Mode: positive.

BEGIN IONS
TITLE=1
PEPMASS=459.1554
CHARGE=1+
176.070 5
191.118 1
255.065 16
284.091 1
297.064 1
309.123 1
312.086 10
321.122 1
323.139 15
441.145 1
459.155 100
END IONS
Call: Best ion formula, uncertain: C26H23N2O6+. Confidence 0.66. It comes off at 297 s.
Fragment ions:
- 459.155 precursor
- 441.145 C26H21N2O5+ (H2O lost)
- 323.139 C19H19N2O3+ (C7H4O3 lost)
- 312.086 C17H14NO5+ (C9H9NO lost)
- 309.123 C18H17N2O3+ (C8H6O3 lost)
- 284.091 C16H14NO4+ (C10H9NO2 lost)
- 255.065 C15H11O4+
- 191.118 C11H15N2O+
- 176.070 C10H10NO2+

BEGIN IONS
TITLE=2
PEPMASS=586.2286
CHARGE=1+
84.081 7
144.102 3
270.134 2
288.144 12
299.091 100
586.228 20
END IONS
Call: Tentatively COc1ccc(-c2coc3cc(OC4OC(COC(=O)CC5CCNCC5)C(O)C(O)C4O)c(OC)cc3c2=O)cc1 or a related isomer (C30H35NO11, [M+H]+). Likely class: Isoflavonoids. Confidence 0.62. It comes off at 297 s.
Candidates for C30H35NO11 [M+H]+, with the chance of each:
- 0.62 COc1ccc(-c2coc3cc(OC4OC(COC(=O)CC5CCNCC5)C(O)C(O)C4O)c(OC)cc3c2=O)cc1
- 0.38 other
Fragment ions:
- 586.228 precursor
- 299.091 C17H15O5+
- 288.144 C13H22NO6+
- 84.081 C5H10N+

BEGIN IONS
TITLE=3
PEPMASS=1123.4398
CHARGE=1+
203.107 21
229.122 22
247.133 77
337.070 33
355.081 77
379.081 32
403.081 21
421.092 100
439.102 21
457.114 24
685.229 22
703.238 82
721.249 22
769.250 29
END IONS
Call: Ion C48H76NaO28+, likely [2M+Na]+ of C24H38O14; structure open. Likely class: Prenol lipids. Another ion of the same compound would help confirm this. Confidence 0.81. It comes off at 297 s.
Fragment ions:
- 685.229 C29H42NaO17+
- 457.114 C23H21O10+
- 247.133 C15H19O3+
- 229.122 C15H17O2+
- 203.107 C13H15O2+

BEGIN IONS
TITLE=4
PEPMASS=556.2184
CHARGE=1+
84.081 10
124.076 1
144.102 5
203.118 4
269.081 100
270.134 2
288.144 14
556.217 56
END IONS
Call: Tentatively COc1ccc(-c2coc3cc(OC4OC(COC(=O)CC5CCNCC5)C(O)C(O)C4O)ccc3c2=O)cc1 or a related isomer (C29H33NO10, [M+H]+). Likely class: Isoflavonoids. Confidence 0.55. It comes off at 297 s.
Candidates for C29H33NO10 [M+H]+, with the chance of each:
- 0.55 COc1ccc(-c2coc3cc(OC4OC(COC(=O)CC5CCNCC5)C(O)C(O)C4O)ccc3c2=O)cc1
- 0.45 other
Fragment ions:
- 556.217 precursor
- 288.144 C13H22NO6+
- 269.081 C16H13O4+
- 144.102 C7H14NO2+
- 84.081 C5H10N+

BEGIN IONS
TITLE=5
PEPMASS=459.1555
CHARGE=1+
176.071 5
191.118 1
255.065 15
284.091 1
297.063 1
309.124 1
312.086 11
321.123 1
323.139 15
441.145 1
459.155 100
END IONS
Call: Best ion formula, uncertain: C26H23N2O6+. Confidence 0.66. It comes off at 298 s.
Fragment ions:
- 459.155 precursor
- 441.145 C26H21N2O5+ (H2O lost)
- 323.139 C19H19N2O3+ (C7H4O3 lost)
- 312.086 C17H14NO5+ (C9H9NO lost)
- 309.124 C18H17N2O3+ (C8H6O3 lost)
- 284.091 C16H14NO4+ (C10H9NO2 lost)
- 255.065 C15H11O4+
- 191.118 C11H15N2O+
- 176.071 C10H10NO2+

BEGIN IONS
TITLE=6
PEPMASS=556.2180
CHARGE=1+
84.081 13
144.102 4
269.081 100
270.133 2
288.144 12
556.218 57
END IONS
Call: Tentatively COc1ccc(-c2coc3cc(OC4OC(COC(=O)CC5CCNCC5)C(O)C(O)C4O)ccc3c2=O)cc1 or a related isomer (C29H33NO10, [M+H]+). Likely class: Isoflavonoids. Confidence 0.55. It comes off at 299 s.
Candidates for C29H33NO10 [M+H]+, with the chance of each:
- 0.55 COc1ccc(-c2coc3cc(OC4OC(COC(=O)CC5CCNCC5)C(O)C(O)C4O)ccc3c2=O)cc1
- 0.45 other
Fragment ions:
- 556.218 precursor
- 288.144 C13H22NO6+
- 269.081 C16H13O4+
- 144.102 C7H14NO2+
- 84.081 C5H10N+

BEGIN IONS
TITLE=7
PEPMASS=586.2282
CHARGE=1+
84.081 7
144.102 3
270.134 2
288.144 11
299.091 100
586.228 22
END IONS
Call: Tentatively COc1ccc(-c2coc3cc(OC4OC(COC(=O)CC5CCNCC5)C(O)C(O)C4O)c(OC)cc3c2=O)cc1 or a related isomer (C30H35NO11, [M+H]+). Likely class: Isoflavonoids. Confidence 0.62. It comes off at 299 s.
Candidates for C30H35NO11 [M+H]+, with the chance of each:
- 0.62 COc1ccc(-c2coc3cc(OC4OC(COC(=O)CC5CCNCC5)C(O)C(O)C4O)c(OC)cc3c2=O)cc1
- 0.38 other
Fragment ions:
- 586.228 precursor
- 299.091 C17H15O5+
- 288.144 C13H22NO6+
- 84.081 C5H10N+

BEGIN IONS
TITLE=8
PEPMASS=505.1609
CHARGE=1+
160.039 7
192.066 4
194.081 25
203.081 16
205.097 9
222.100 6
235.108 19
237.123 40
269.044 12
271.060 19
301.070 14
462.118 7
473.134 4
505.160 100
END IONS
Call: Likely calcium adduct ion: CaC15H35N3O11S+. Confidence 0.52. It comes off at 300 s.

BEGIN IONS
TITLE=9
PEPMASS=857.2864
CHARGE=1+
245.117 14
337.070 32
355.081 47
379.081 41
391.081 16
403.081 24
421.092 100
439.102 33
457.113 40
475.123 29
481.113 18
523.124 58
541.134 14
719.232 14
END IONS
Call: Best ion formula, uncertain: C40H50NaO19+. Another ion of the same compound would help confirm this. Confidence 0.59. It comes off at 301 s.
Fragment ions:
- 337.070 C19H13O6+
- 245.117 C15H17O3+

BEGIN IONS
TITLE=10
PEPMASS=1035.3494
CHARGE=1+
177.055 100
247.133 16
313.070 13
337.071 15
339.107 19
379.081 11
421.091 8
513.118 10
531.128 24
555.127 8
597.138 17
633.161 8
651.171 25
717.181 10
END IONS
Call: Ion C50H60NaO22+, likely [2M+Na]+ of C25H30O11; structure open. Another ion of the same compound would help confirm this. Confidence 0.82. It comes off at 301 s.
Fragment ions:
- 339.107 C16H19O8+
- 337.071 C19H13O6+
- 313.070 C17H13O6+
- 247.133 C15H19O3+
- 177.055 C10H9O3+

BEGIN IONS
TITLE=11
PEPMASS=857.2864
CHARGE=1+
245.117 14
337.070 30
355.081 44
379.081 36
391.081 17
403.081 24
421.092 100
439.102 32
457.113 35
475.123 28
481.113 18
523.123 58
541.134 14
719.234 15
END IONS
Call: Best ion formula, uncertain: C40H50NaO19+. Another ion of the same compound would help confirm this. Confidence 0.61. It comes off at 302 s.
Fragment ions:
- 245.117 C15H17O3+

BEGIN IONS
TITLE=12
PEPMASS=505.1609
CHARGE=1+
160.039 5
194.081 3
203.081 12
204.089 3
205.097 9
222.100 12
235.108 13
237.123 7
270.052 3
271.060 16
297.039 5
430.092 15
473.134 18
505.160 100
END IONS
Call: Likely calcium adduct ion: CaC15H35N3O11S+. Confidence 0.52. It comes off at 302 s.

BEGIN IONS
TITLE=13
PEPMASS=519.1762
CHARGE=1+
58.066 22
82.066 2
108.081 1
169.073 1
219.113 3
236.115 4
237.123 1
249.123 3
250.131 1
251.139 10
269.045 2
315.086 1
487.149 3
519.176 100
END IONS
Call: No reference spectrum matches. Formula candidates: C28H27N2O8+ (score 0.17, explains 100%). Neutral losses: CH4O to 487.149. Fragments with one fitting formula: 108.081 C7H10N+, 82.066 C5H8N+, 58.066 C3H8N+. It comes off at 302 s.

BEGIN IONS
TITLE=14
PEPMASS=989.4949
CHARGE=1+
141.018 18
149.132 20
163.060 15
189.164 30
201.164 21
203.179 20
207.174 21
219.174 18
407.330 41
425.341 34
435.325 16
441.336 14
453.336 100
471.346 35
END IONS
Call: Tentatively CC1(C)CCC2(C(=O)OC3OC(CO)C(O)C(O)C3O)CCC3(C)C(=CCC4C5(C)CC(O)C(OC6OC(CO)C(O)C(OC7OC(C(=O)O)C(O)C(O)C7O)C6O)C(C)(CO)C5CCC43C)C2C1 or a related isomer (C48H76O21, [M+H]+). Confidence 0.52. It comes off at 302 s.
Fragment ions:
- 471.346 C30H47O4+
- 453.336 C30H45O3+
- 441.336 C29H45O3+
- 435.325 C30H43O2+
- 425.341 C29H45O2+
- 407.330 C29H43O+
- 219.174 C15H23O+
- 207.174 C14H23O+
- 203.179 C15H23+
- 201.164 C15H21+
- 189.164 C14H21+
- 163.060 C6H11O5+
- 149.132 C11H17+
- 141.018 C6H5O4+

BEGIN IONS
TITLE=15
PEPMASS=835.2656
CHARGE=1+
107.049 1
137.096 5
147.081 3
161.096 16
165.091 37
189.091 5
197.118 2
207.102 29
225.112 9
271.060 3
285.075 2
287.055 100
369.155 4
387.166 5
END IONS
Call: Best ion formula, uncertain: C39H47O20+. Confidence 0.86. It comes off at 302 s.
Fragment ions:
- 387.166 C18H27O9+
- 287.055 C15H11O6+
- 225.112 C12H17O4+
- 207.102 C12H15O3+
- 189.091 C12H13O2+
- 165.091 C10H13O2+
- 161.096 C11H13O+
- 137.096 C9H13O+

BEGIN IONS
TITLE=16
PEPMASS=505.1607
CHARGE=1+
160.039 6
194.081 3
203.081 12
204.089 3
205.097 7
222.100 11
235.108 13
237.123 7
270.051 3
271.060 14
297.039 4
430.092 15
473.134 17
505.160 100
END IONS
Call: Likely calcium adduct ion: CaC15H35N3O11S+. Confidence 0.52. It comes off at 303 s.

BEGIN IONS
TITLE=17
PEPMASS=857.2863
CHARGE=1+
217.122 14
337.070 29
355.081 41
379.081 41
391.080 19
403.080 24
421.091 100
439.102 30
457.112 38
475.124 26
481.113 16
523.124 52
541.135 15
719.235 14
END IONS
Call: Best ion formula, uncertain: C40H50NaO19+. Another ion of the same compound would help confirm this. Confidence 0.54. It comes off at 303 s.
Fragment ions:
- 217.122 C14H17O2+

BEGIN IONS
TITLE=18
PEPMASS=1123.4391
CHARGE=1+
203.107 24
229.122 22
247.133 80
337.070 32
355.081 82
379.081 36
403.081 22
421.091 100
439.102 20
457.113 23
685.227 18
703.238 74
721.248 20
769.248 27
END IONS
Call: Ion C48H76NaO28+, likely [2M+Na]+ of C24H38O14; structure open. Another ion of the same compound would help confirm this. Confidence 0.80. It comes off at 304 s.
Fragment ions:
- 769.248 C24H49O27+
- 247.133 C15H19O3+
- 229.122 C15H17O2+
- 203.107 C13H15O2+

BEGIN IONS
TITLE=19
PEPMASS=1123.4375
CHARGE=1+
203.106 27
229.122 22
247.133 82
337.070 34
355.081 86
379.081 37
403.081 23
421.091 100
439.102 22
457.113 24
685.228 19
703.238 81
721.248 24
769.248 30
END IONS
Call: Ion C48H76NaO28+, likely [2M+Na]+ of C24H38O14; structure open. Another ion of the same compound would help confirm this. Confidence 0.79. It comes off at 305 s.
Fragment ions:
- 769.248 C24H49O27+
- 247.133 C15H19O3+
- 229.122 C15H17O2+
- 203.106 C13H15O2+

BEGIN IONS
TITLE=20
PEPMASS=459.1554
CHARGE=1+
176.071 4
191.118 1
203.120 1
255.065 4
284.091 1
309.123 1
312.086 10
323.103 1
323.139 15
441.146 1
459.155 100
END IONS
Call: Best ion formula, uncertain: C26H23N2O6+. Confidence 0.66. It comes off at 308 s.
Fragment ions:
- 459.155 precursor
- 441.146 C26H21N2O5+ (H2O lost)
- 323.139 C19H19N2O3+ (C7H4O3 lost)
- 323.103 C18H15N2O4+ (C8H8O2 lost)
- 312.086 C17H14NO5+ (C9H9NO lost)
- 309.123 C18H17N2O3+ (C8H6O3 lost)
- 284.091 C16H14NO4+ (C10H9NO2 lost)
- 255.065 C15H11O4+
- 191.118 C11H15N2O+
- 176.071 C10H10NO2+

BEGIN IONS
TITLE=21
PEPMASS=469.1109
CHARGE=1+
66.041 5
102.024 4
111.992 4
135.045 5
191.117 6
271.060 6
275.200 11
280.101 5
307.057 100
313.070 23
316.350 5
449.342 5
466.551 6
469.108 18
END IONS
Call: Ion C22H22NaO10+, likely [M+Na]+ of C22H22O10; structure open. Confidence 0.70. It comes off at 308 s.
Fragment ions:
- 469.108 precursor
- 307.057 C16H12NaO5+ (C6H10O5 lost)
- 271.060 C15H11O5+ (C7H11NaO5 lost)
- 135.045 C8H7O2+

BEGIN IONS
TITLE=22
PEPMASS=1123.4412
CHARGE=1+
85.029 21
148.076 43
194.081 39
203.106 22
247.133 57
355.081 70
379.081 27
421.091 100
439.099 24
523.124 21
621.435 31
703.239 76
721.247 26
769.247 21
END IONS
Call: Ion C48H76NaO28+, likely [2M+Na]+ of C24H38O14; structure open. Another ion of the same compound would help confirm this. Confidence 0.72. It comes off at 311 s.
Fragment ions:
- 769.247 C24H49O27+
- 439.099 C21H20NaO9+
- 379.081 C21H15O7+
- 355.081 C19H15O7+
- 247.133 C15H19O3+
- 203.106 C13H15O2+
- 85.029 C4H5O2+

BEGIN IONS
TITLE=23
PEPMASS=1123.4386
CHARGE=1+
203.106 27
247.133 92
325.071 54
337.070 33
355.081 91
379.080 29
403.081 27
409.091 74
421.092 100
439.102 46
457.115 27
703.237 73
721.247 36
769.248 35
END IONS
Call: Ion C48H76NaO28+, likely [2M+Na]+ of C24H38O14; structure open. Another ion of the same compound would help confirm this. Confidence 0.76. It comes off at 312 s.
Fragment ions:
- 769.248 C24H49O27+
- 325.071 C18H13O6+
- 247.133 C15H19O3+
- 203.106 C13H15O2+

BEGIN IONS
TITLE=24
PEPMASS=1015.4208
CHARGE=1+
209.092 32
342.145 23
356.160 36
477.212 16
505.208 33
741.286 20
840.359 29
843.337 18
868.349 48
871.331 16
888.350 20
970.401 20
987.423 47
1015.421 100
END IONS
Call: Best ion formula, uncertain: C53H59N8O13+. Confidence 0.56. It comes off at 312 s.
Fragment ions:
- 1015.421 precursor
- 987.423 C52H59N8O12+ (CO lost)
- 970.401 C52H56N7O12+ (CH3NO lost)
- 356.160 C19H22N3O4+
- 342.145 C18H20N3O4+
- 209.092 C10H13N2O3+

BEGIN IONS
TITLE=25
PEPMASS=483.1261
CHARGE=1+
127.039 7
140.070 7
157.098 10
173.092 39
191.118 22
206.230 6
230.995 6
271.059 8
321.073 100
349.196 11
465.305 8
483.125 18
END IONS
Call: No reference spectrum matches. No confident formula. Neutral losses: C6H10O5 to 321.073. Fragments with one fitting formula: 173.092 C7H13N2O3+, 157.098 C7H13N2O2+. It comes off at 317 s.

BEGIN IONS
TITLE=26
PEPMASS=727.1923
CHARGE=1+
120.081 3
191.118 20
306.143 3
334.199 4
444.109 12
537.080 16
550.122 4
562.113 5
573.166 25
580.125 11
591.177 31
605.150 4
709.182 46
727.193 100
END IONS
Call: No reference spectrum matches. Formula candidates: C41H31N2O11+ (score 0.12, explains 82%). Neutral losses: H2O to 709.182. Fragments with one fitting formula: 120.081 C8H10N+. It comes off at 317 s.

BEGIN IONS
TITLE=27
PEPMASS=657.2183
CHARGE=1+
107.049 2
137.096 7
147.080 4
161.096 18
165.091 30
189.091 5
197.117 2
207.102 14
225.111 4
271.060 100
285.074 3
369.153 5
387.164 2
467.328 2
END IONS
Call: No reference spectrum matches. Formula candidates: C33H37O14+ (score 0.77, explains 91%). Top candidate: [M+H]+ of C33H36O14. Assuming C33H37O14+: fragments: 369.153 C18H25O8+, 271.060 C15H11O5+, 207.102 C12H15O3+, 189.091 C12H13O2+, 165.091 C10H13O2+, 161.096 C11H13O+, 137.096 C9H13O+. It comes off at 318 s.

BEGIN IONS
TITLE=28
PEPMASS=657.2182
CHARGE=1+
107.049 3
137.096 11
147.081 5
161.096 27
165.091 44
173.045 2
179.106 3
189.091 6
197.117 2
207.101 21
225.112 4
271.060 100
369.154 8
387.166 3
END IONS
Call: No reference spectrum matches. Formula candidates: C33H37O14+ (score 0.68, explains 95%). Top candidate: [M+H]+ of C33H36O14. Assuming C33H37O14+: peaks explained: 369.154 C18H25O8+, 271.060 C15H11O5+, 225.112 C12H17O4+, 207.101 C12H15O3+, 189.091 C12H13O2+, 165.091 C10H13O2+, 161.096 C11H13O+, 147.081 C10H11O+, 137.096 C9H13O+. It comes off at 319 s.

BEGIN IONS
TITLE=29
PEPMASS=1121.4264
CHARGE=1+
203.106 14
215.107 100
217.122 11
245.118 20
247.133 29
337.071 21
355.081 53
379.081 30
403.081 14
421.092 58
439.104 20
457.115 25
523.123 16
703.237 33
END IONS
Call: Ion C50H73O28+, likely [2M+H]+ of C25H36O14; structure open. Likely class: Organooxygen compounds. Another ion of the same compound would help confirm this. Confidence 0.86. It comes off at 319 s.
Fragment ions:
- 457.115 C23H21O10+
- 439.104 C23H19O9+
- 421.092 C23H17O8+
- 403.081 C23H15O7+
- 379.081 C21H15O7+
- 355.081 C19H15O7+
- 337.071 C19H13O6+
- 247.133 C15H19O3+
- 245.118 C15H17O3+
- 217.122 C14H17O2+
- 215.107 C14H15O2+
- 203.106 C13H15O2+

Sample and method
Organism or sample type: Thermopsis montana
MS platform: Orbitrap Fusion
Setting: botanical garden, adult live plants
Title: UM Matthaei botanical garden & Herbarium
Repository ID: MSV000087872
